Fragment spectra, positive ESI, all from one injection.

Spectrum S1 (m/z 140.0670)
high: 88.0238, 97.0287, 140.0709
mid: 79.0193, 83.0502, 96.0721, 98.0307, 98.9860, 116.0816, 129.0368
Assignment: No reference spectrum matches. Formula: undetermined. Retention time: 46 s.

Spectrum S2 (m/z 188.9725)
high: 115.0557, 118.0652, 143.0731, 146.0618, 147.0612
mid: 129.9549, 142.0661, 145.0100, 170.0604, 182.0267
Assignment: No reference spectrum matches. Formula: undetermined. Retention time: 65 s.

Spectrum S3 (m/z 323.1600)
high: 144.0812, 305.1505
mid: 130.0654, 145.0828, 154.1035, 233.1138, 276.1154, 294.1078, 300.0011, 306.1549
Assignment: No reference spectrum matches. Formula: undetermined. Losses from the precursor: H2O to 305.1505. By mass alone: 144.0812 C10H10N+. Retention time: 84 s.

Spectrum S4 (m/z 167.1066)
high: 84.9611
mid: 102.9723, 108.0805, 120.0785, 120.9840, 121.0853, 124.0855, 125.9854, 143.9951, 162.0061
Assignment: Tentative composition C10H15O2+. Much of the strong signal is not assigned to this ion. Retention time: 127 s.

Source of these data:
Organism or sample type: Homo sapiens
MS platform: impact
Study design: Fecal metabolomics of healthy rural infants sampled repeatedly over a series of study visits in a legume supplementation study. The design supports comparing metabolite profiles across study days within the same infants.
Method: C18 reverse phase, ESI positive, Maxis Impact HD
Material: feces
Extract: ethanol-water (9:1)
Clinical group: healthy
Time: day 2
Dataset: Malawi Legume Study
